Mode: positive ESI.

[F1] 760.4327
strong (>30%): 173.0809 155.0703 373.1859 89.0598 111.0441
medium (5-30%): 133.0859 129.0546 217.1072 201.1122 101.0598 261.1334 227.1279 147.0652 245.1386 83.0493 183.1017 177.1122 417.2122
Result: Low-mass fragments fit 173.0809 C8H13O4+, 155.0703 C8H11O3+, 147.0652 C6H11O4+, 129.0546 C6H9O3+, 111.0441 C6H7O2+, 101.0598 C5H9O2+, 89.0598 C4H9O2+, 83.0493 C5H7O+. RT = 7.5 min

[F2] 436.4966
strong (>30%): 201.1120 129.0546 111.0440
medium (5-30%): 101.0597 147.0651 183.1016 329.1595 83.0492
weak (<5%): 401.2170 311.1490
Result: Low-mass fragments fit 147.0651 C6H11O4+, 129.0546 C6H9O3+, 111.0440 C6H7O2+, 101.0597 C5H9O2+, 83.0492 C5H7O+. RT = 7.5 min

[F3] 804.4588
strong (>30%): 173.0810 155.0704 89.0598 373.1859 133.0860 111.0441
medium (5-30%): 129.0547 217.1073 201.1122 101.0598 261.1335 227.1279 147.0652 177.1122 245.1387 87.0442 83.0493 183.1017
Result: Low-mass fragments fit 173.0810 C8H13O4+, 155.0704 C8H11O3+, 147.0652 C6H11O4+, 129.0547 C6H9O3+, 111.0441 C6H7O2+, 101.0598 C5H9O2+, 89.0598 C4H9O2+, 87.0442 C4H7O2+, 83.0493 C5H7O+. RT = 7.5 min

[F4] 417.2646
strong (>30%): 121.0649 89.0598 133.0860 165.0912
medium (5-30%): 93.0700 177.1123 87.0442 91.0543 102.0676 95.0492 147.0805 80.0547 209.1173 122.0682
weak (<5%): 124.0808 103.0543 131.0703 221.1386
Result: Best ion formula, uncertain: C25H37O5+. RT = 7.6 min.
Assigned peaks: 87.0442: C4H7O2+; 91.0543: C7H7+; 93.0700: C7H9+; 95.0492: C6H7O+; 103.0543: C8H7+; 121.0649: C8H9O+; 147.0805: C10H11O+; 165.0912: C10H13O2+; 209.1173: C12H17O3+

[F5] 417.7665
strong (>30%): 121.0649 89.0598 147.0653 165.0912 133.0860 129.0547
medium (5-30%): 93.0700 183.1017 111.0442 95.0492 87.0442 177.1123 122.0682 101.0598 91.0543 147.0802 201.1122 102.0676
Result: Low-mass fragments fit 165.0912 C10H13O2+, 147.0802 C10H11O+, 147.0653 C6H11O4+, 129.0547 C6H9O3+, 121.0649 C8H9O+, 111.0442 C6H7O2+, 101.0598 C5H9O2+, 95.0492 C6H7O+, 93.0700 C7H9+, 91.0543 C7H7+, 89.0598 C4H9O2+, 87.0442 C4H7O2+. RT = 7.6 min

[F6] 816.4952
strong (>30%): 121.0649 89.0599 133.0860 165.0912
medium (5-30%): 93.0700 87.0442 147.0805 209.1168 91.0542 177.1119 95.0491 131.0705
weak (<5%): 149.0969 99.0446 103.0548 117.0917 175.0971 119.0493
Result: Likely formula C38H70O17 ([M+NH4]+, ion C38H74NO17+). RT = 7.6 min.
Assigned peaks: 87.0442: C4H7O2+; 89.0599: C4H9O2+; 91.0542: C7H7+; 93.0700: C7H9+; 95.0491: C6H7O+; 99.0446: C5H7O2+; 121.0649: C8H9O+; 131.0705: C6H11O3+; 147.0805: C10H11O+; 149.0969: C10H13O+; 165.0912: C10H13O2+; 177.1119: C8H17O4+; 209.1168: C12H17O3+
Structure candidates for C38H70O17 [M+NH4]+, most likely first: OCCOCCOCCOCCOCCOCCOCCOCCOCCOCCOCCOCCOCCOCCOCCOCCOc1ccccc1 (in silico) 0.21; none of these 0.79

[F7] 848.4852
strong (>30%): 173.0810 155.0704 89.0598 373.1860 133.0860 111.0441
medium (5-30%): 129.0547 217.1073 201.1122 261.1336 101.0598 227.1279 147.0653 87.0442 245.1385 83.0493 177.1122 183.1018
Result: Low-mass fragments fit 173.0810 C8H13O4+, 155.0704 C8H11O3+, 147.0653 C6H11O4+, 129.0547 C6H9O3+, 111.0441 C6H7O2+, 101.0598 C5H9O2+, 89.0598 C4H9O2+, 87.0442 C4H7O2+, 83.0493 C5H7O+. RT = 7.6 min

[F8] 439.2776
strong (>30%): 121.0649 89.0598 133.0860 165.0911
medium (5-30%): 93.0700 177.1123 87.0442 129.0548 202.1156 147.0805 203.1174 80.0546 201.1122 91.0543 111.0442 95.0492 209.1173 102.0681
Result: Low-mass fragments fit 165.0911 C10H13O2+, 129.0548 C6H9O3+, 121.0649 C8H9O+, 111.0442 C6H7O2+, 95.0492 C6H7O+, 93.0700 C7H9+, 91.0543 C7H7+, 89.0598 C4H9O2+, 87.0442 C4H7O2+. RT = 7.6 min

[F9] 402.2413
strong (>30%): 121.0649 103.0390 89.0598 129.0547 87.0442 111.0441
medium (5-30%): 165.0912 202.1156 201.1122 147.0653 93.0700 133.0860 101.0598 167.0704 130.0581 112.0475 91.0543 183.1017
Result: Low-mass fragments fit 167.0704 C9H11O3+, 165.0912 C10H13O2+, 147.0653 C6H11O4+, 129.0547 C6H9O3+, 121.0649 C8H9O+, 111.0441 C6H7O2+, 103.0390 C4H7O3+, 101.0598 C5H9O2+, 93.0700 C7H9+, 91.0543 C7H7+, 89.0598 C4H9O2+, 87.0442 C4H7O2+. RT = 7.6 min

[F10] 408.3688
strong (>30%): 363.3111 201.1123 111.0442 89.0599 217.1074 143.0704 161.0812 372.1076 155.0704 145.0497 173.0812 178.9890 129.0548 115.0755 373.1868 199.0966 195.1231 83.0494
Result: Best ion formula, uncertain: C22H50NO5+. The call may need more than this one scan. RT = 7.8 min.
Assigned peaks: 83.0494: C5H7O+; 111.0442: C6H7O2+; 115.0755: C6H11O2+; 129.0548: C6H9O3+; 143.0704: C7H11O3+; 161.0812: C7H13O4+; 195.1231: C8H19O5+; 363.3111: C20H43O5+
Structure candidates for C22H46O5 [M+NH4]+, most likely first: 2-[2-[2-(2-tetradecoxyethoxy)ethoxy]ethoxy]ethanol, CCCCCCCCCCCCCCOCCOCCOCCOCCO 0.15; none of these 0.85

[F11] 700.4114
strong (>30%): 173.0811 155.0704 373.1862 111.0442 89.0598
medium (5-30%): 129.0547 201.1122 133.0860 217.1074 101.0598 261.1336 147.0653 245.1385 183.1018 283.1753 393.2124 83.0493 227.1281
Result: Best ion formula, uncertain: C32H62NO15+. The call may need more than this one scan. RT = 7.9 min.
Assigned peaks: 83.0493: C5H7O+; 89.0598: C4H9O2+; 101.0598: C5H9O2+; 111.0442: C6H7O2+; 129.0547: C6H9O3+; 147.0653: C6H11O4+; 155.0704: C8H11O3+; 173.0811: C8H13O4+; 183.1018: C10H15O3+; 201.1122: C10H17O4+; 217.1074: C10H17O5+; 227.1281: C12H19O4+; 245.1385: C12H21O5+; 261.1336: C12H21O6+; 283.1753: C12H27O7+; 373.1862: C18H29O8+; 393.2124: C18H33O9+

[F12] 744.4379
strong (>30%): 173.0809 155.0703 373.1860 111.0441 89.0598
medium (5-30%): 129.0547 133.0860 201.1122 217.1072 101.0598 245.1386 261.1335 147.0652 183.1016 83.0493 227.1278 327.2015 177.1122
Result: Tentative formulas, best first: C34H66NO16+ (100% of fragment height). If right, neutral C34H62O16, [M+NH4]+. Under C34H66NO16+: fragments: 373.1860 C18H29O8+, 327.2015 C14H31O8+, 261.1335 C12H21O6+, 245.1386 C12H21O5+, 227.1278 C12H19O4+, 217.1072 C10H17O5+, 201.1122 C10H17O4+, 183.1016 C10H15O3+, 177.1122 C8H17O4+, 173.0809 C8H13O4+, 155.0703 C8H11O3+, 147.0652 C6H11O4+, 129.0547 C6H9O3+, 111.0441 C6H7O2+, 101.0598 C5H9O2+, 89.0598 C4H9O2+, 83.0493 C5H7O+. RT = 7.9 min

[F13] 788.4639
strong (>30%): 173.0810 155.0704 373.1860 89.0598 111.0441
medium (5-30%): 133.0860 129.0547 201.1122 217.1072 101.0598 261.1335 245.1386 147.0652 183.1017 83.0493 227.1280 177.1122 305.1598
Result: Low-mass fragments fit 173.0810 C8H13O4+, 155.0704 C8H11O3+, 147.0652 C6H11O4+, 129.0547 C6H9O3+, 111.0441 C6H7O2+, 101.0598 C5H9O2+, 89.0598 C4H9O2+, 83.0493 C5H7O+. RT = 8.0 min

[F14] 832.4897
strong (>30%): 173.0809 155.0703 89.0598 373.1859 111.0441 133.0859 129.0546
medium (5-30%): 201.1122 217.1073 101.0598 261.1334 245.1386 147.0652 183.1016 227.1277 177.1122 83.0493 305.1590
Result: Low-mass fragments fit 173.0809 C8H13O4+, 155.0703 C8H11O3+, 147.0652 C6H11O4+, 129.0546 C6H9O3+, 111.0441 C6H7O2+, 101.0598 C5H9O2+, 89.0598 C4H9O2+, 83.0493 C5H7O+. RT = 8.0 min

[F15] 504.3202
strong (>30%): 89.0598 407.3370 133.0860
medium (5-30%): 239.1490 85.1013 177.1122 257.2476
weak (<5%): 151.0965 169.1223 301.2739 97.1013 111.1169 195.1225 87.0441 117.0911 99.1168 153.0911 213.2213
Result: Likely C12-alkyl-5-ethoxy-sulfate, CCCCCCCCCCCCOCCOCCOCCOCCOCCOS(=O)(=O)O or a close isomer (C22H46O9S, [M+NH4]+). RT = 8.1 min.
Assigned peaks: 85.1013: C6H13+; 89.0598: C4H9O2+; 151.0965: C6H15O4+; 169.1223: C10H17O2+; 177.1122: C8H17O4+; 239.1490: C10H23O6+; 257.2476: C16H33O2+; 407.3370: C22H47O6+
Structure candidates for C22H46O9S [M+NH4]+, most likely first: C12-alkyl-5-ethoxy-sulfate, CCCCCCCCCCCCOCCOCCOCCOCCOCCOS(=O)(=O)O 0.74; none of these 0.26

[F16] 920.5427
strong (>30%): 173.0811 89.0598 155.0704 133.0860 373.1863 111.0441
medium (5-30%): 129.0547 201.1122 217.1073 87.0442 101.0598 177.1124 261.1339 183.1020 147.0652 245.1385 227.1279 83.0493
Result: Low-mass fragments fit 173.0811 C8H13O4+, 155.0704 C8H11O3+, 147.0652 C6H11O4+, 129.0547 C6H9O3+, 111.0441 C6H7O2+, 101.0598 C5H9O2+, 89.0598 C4H9O2+, 87.0442 C4H7O2+, 83.0493 C5H7O+. RT = 8.1 min

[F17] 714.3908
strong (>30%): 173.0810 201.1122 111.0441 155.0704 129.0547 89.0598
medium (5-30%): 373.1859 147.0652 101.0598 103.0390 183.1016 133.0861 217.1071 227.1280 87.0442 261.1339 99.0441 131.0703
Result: Tentative formulas, best first: C32H60NO16+ (100% of fragment height). If right, neutral C32H56O16, [M+NH4]+. Under C32H60NO16+: main product ions: 373.1859 C18H29O8+, 261.1339 C12H21O6+, 227.1280 C12H19O4+, 217.1071 C10H17O5+, 201.1122 C10H17O4+, 183.1016 C10H15O3+, 173.0810 C8H13O4+, 155.0704 C8H11O3+, 147.0652 C6H11O4+, 131.0703 C6H11O3+, 129.0547 C6H9O3+, 111.0441 C6H7O2+, 103.0390 C4H7O3+, 101.0598 C5H9O2+, 99.0441 C5H7O2+, 89.0598 C4H9O2+, 87.0442 C4H7O2+. RT = 8.1 min

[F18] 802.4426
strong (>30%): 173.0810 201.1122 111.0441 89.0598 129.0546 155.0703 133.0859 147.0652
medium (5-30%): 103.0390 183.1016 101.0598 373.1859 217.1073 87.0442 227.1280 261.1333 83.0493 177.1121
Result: Low-mass fragments fit 173.0810 C8H13O4+, 155.0703 C8H11O3+, 147.0652 C6H11O4+, 129.0546 C6H9O3+, 111.0441 C6H7O2+, 103.0390 C4H7O3+, 101.0598 C5H9O2+, 89.0598 C4H9O2+, 87.0442 C4H7O2+, 83.0493 C5H7O+. RT = 8.2 min

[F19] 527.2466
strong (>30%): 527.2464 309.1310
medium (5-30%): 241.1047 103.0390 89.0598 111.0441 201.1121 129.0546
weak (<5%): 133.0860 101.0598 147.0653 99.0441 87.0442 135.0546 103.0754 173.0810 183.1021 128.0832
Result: Best ion formula, uncertain: C24H40NaO11+. Another ion of the same compound would help confirm this. RT = 8.4 min.
Assigned peaks: 87.0442: C4H7O2+; 89.0598: C4H9O2+; 99.0441: C5H7O2+; 101.0598: C5H9O2+; 103.0390: C4H7O3+; 111.0441: C6H7O2+; 129.0546: C6H9O3+; 147.0653: C6H11O4+; 201.1121: C10H17O4+; 241.1047: C10H18NaO5+; 309.1310: C14H22NaO6+; 527.2464: C24H40NaO11+ precursor

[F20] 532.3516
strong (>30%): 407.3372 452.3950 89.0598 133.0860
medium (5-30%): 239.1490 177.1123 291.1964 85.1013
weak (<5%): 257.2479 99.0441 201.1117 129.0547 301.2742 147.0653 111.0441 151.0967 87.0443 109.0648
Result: Best ion formula, uncertain: C24H54NO9S+. The call may need more than this one scan. RT = 8.5 min.
Assigned peaks: 85.1013: C6H13+; 89.0598: C4H9O2+; 177.1123: C8H17O4+; 239.1490: C10H23O6+; 257.2479: C16H33O2+; 291.1964: C18H27O3+; 407.3372: C22H47O6+
Structure candidates for C24H50O9S [M+NH4]+, most likely first: CCCCCCCCCCCCCCOCCOCCOCCOCCOCCOS(=O)(=O)O 0.30; none of these 0.70

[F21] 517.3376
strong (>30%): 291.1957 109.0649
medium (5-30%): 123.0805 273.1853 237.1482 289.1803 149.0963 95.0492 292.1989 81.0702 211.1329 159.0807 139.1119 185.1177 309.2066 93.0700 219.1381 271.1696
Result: Low-mass fragments fit 149.0963 C10H13O+, 139.1119 C9H15O+, 123.0805 C8H11O+, 109.0649 C7H9O+, 95.0492 C6H7O+, 93.0700 C7H9+, 81.0702 C6H9+. RT = 8.6 min

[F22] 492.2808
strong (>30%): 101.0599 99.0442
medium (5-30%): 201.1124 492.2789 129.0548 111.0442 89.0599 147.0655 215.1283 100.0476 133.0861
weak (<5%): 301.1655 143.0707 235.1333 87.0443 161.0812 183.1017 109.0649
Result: Best ion formula, uncertain: C23H42NO10+. RT = 8.8 min.
Assigned peaks: 87.0443: C4H7O2+; 89.0599: C4H9O2+; 99.0442: C5H7O2+; 101.0599: C5H9O2+; 111.0442: C6H7O2+; 129.0548: C6H9O3+; 143.0707: C7H11O3+; 147.0655: C6H11O4+; 161.0812: C7H13O4+; 183.1017: C10H15O3+; 201.1124: C10H17O4+; 215.1283: C11H19O4+; 235.1333: C14H19O3+; 301.1655: C15H25O6+; 492.2789: C23H42NO10+ precursor

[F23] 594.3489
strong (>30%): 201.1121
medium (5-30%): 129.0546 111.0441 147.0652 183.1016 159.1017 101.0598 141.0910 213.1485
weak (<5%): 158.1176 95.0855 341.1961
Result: Best ion formula, uncertain: C28H52NO12+. Another ion of the same compound would help confirm this. RT = 8.8 min.
Assigned peaks: 95.0855: C7H11+; 101.0598: C5H9O2+; 111.0441: C6H7O2+; 129.0546: C6H9O3+; 141.0910: C8H13O2+; 147.0652: C6H11O4+; 158.1176: C8H16NO2+; 159.1017: C8H15O3+; 183.1016: C10H15O3+; 201.1121: C10H17O4+; 213.1485: C12H21O3+

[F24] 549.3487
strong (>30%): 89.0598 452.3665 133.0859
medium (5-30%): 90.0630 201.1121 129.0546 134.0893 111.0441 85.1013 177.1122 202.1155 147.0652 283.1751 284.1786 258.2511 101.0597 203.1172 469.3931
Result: Tentatively CCCCCCCCCCCCOCCOCCOCCOCCOCCOCCOS(=O)(=O)O or a related isomer (C24H50O10S, [M+NH4]+). The selected precursor is its M+1 isotope peak. RT = 8.9 min

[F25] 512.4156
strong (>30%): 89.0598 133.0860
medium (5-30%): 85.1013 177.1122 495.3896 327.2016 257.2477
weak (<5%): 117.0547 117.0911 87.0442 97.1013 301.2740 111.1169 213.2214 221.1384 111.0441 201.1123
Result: Likely Dodecylheptaglycol, CCCCCCCCCCCCOCCOCCOCCOCCOCCOCCOCCO or a close isomer (C26H54O8, [M+NH4]+). RT = 9.0 min.
Assigned peaks: 85.1013: C6H13+; 87.0442: C4H7O2+; 89.0598: C4H9O2+; 97.1013: C7H13+; 117.0547: C5H9O3+; 117.0911: C6H13O2+; 177.1122: C8H17O4+; 257.2477: C16H33O2+; 327.2016: C14H31O8+; 495.3896: C26H55O8+
Structure candidates for C26H54O8 [M+NH4]+, most likely first: Dodecylheptaglycol, CCCCCCCCCCCCOCCOCCOCCOCCOCCOCCOCCO 0.70; none of these 0.30

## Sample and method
Source given for the study: environmental samples
Acquired on: Q Exactive
Study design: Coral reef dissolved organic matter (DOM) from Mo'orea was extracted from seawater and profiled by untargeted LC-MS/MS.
Method: Q Exactive LC-MS/MS, PPL extract
Setting: coral reef, Mo'orea
Material: seawater DOM (PPL extract)
Project: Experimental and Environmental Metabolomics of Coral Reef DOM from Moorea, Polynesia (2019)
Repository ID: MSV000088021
